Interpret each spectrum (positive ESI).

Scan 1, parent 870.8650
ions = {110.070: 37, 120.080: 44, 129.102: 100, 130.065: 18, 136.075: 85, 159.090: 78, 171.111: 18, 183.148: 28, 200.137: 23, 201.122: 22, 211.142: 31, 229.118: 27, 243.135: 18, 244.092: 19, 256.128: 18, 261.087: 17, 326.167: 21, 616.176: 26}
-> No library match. No formula scored well. Fragments with one fitting formula: 130.065 C9H8N+. Possible markers: 130.065 (indole methylene). Retention 7.2 min.

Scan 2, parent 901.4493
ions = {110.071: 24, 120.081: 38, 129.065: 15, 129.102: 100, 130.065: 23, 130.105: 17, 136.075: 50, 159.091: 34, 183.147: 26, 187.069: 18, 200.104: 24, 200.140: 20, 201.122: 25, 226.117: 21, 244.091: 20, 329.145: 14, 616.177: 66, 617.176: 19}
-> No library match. No formula scored well. Fragments with one fitting formula: 130.065 C9H8N+. Possible markers: 130.065 (indole methylene). Retention 7.3 min.

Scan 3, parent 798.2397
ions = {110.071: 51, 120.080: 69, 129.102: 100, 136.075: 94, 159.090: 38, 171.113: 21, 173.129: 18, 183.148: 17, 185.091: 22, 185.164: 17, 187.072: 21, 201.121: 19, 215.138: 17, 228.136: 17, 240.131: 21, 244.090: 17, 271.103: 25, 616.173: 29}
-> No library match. No formula scored well. Retention 7.4 min.

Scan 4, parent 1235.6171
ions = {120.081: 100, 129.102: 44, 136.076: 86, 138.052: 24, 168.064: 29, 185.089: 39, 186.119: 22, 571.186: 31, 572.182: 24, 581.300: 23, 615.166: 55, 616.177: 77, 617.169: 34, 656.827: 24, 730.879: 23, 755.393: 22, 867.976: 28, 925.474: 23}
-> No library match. No formula scored well. Fragments with one fitting formula: 136.076 C8H10NO+. Possible markers: 136.076 (tyrosine immonium). Retention 7.5 min.

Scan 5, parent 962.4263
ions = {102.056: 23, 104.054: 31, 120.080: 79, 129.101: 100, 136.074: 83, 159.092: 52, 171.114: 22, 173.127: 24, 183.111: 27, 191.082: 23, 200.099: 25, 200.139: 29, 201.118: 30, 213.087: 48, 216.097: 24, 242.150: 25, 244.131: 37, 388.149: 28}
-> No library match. No formula scored well. Fragments with one fitting formula: 102.056 C4H8NO2+. Retention 7.5 min.

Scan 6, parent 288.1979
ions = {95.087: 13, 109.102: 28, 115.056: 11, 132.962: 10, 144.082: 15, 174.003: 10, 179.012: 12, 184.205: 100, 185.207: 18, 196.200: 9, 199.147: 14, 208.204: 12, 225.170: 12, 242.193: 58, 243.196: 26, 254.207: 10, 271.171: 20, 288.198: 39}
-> Best ion formula, uncertain: C15H30NO2S+. Estimated probability 0.56. Retention 7.6 min.
Structure candidates for C15H29NO2S [M+H]+, most likely first: 44% 2-undecyl-1,3-thiazolidine-4-carboxylic Acid, CCCCCCCCCCCC1NC(C(=O)O)CS1; 56% not listed
Peak formulas, by exact mass: 109.102: C8H13+; 115.056: C6H11S+; 184.205: C12H26N+; 208.204: C14H26N+; 242.193: C14H28NS+; 271.171: C15H27O2S+; 288.198: precursor

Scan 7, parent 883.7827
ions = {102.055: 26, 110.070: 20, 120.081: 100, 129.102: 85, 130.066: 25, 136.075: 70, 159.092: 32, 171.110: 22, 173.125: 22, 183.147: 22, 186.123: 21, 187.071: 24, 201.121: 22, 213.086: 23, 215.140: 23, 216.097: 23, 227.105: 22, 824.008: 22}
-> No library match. No formula scored well. Fragments with one fitting formula: 130.066 C9H8N+, 102.055 C4H8NO2+. Possible markers: 130.066 (indole methylene). Retention 7.7 min.

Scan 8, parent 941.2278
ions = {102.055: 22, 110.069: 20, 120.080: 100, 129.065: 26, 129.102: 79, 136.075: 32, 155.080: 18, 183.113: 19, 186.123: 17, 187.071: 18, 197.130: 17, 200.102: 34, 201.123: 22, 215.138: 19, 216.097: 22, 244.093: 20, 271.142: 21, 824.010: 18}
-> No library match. No formula scored well. Fragments with one fitting formula: 102.055 C4H8NO2+. Retention 7.7 min.

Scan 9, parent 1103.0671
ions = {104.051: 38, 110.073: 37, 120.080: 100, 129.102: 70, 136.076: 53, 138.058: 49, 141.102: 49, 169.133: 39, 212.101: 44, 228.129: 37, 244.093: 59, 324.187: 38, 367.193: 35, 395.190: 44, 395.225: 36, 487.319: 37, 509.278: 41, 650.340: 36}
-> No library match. No formula scored well. Fragments with one fitting formula: 136.076 C8H10NO+. Possible markers: 136.076 (tyrosine immonium). Retention 7.7 min.

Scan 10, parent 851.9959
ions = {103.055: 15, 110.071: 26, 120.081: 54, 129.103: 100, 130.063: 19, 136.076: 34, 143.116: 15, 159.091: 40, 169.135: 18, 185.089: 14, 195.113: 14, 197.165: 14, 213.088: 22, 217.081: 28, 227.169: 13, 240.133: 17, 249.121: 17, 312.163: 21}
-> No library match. No formula scored well. Retention 7.9 min.

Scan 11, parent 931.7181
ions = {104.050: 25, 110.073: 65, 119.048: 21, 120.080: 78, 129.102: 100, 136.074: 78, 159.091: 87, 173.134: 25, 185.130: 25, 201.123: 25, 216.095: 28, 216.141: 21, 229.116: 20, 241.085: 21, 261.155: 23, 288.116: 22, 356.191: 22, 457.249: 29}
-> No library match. No formula scored well. Fragments with one fitting formula: 104.050 C7H6N+. Retention 7.9 min.

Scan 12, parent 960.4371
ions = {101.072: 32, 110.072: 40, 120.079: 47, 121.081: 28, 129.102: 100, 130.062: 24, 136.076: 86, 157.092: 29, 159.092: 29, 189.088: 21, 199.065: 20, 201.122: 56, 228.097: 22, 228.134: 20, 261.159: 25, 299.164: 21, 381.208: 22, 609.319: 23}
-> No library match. No formula scored well. Fragments with one fitting formula: 136.076 C8H10NO+, 101.072 C4H9N2O+. Possible markers: 136.076 (tyrosine immonium). Retention 8.0 min.

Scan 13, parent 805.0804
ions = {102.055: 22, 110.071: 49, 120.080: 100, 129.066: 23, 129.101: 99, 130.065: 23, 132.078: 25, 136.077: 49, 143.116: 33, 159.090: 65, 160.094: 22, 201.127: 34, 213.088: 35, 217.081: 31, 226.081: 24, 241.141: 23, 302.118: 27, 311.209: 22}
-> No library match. No formula scored well. Fragments with one fitting formula: 130.065 C9H8N+, 102.055 C4H8NO2+. Possible markers: 130.065 (indole methylene). Retention 8.0 min.

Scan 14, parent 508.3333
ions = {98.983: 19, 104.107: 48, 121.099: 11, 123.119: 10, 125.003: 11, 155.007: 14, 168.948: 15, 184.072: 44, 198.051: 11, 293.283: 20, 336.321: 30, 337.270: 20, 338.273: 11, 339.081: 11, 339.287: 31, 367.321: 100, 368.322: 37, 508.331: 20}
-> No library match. No formula scored well. Fragments with one fitting formula: 104.107 C5H14NO+. Possible markers: 104.107 (choline). Retention 9.6 min.

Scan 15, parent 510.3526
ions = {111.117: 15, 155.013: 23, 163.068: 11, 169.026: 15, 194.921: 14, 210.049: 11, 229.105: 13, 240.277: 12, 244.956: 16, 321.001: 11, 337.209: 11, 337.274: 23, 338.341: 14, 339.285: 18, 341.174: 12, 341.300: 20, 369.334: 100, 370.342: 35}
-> Best ion formula, uncertain: C25H53NO7P+. Likely class: Glycerophospholipids. Estimated probability 0.57. Retention 10.0 min.
Peak formulas, by exact mass: 111.117: C8H15+; 169.026: C4H10O5P+; 338.341: C22H44NO+; 339.285: C21H39O3+; 341.174: C14H30O7P+; 369.334: C23H45O3+

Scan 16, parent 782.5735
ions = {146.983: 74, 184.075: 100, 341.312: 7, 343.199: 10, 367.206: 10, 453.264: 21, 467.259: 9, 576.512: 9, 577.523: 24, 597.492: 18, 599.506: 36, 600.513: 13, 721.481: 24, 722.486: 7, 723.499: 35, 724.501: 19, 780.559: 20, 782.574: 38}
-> Best ion formula, uncertain: C44H81NO8P+. A better scan would help confirm this. Estimated probability 0.70. Retention 10.9 min.
Peak formulas, by exact mass: 146.983: C4H4O4P+; 184.075: C12H10NO+; 367.206: C27H27O+; 576.512: C33H71NO4P+; 723.499: C41H72O8P+; 782.574: precursor

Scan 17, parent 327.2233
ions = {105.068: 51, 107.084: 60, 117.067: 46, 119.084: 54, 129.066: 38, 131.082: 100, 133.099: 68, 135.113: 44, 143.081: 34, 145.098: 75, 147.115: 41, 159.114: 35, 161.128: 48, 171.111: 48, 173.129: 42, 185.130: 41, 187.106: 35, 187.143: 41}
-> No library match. No formula scored well. Retention 10.9 min.

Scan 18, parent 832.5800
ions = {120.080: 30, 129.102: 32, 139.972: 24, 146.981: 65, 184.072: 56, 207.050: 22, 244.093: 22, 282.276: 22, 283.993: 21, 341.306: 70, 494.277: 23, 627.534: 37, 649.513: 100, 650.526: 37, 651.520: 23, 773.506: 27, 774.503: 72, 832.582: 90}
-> A weak lead: PC O-38:5;O, C46H84NO8P, [M+Na]+. Estimated probability 0.59. Retention 11.0 min.
Peak formulas, by exact mass: 146.981: C2H5NaO4P+; 282.276: C18H36NO+; 341.306: C21H41O3+; 773.506: C43H75NaO8P+; 774.503: C42H74NNaO8P+; 832.582: precursor

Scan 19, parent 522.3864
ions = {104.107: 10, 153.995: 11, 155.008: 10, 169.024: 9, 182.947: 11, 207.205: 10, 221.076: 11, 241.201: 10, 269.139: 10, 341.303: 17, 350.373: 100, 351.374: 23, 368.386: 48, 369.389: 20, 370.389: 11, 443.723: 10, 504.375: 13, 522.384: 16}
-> Ion formula C27H57NO6P+; adduct and structure open. A better scan would help confirm this. Retention 11.1 min.

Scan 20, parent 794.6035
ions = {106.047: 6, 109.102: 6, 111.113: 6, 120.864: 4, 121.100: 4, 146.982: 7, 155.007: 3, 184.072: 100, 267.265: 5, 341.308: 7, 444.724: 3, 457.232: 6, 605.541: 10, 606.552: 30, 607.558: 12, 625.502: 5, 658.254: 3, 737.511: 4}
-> Likely formula C46H84NO7P ([M+H]+, ion C46H85NO7P+). Likely class: Glycerophospholipids. Estimated probability 0.92. Retention 12.9 min.
Peak formulas, by exact mass: 109.102: C8H13+; 146.982: C4H4O4P+; 184.072: C5H15NO4P+; 267.265: C18H35O+; 457.232: C23H38O7P+; 606.552: C35H77NO4P+

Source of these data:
Source: Homo sapiens
Acquired on: maXis
Study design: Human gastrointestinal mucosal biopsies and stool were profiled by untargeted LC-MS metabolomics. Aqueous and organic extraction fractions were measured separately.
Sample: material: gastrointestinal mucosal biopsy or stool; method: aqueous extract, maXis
Project: Human dataset
Keywords: Human, Gastrointestinal tract
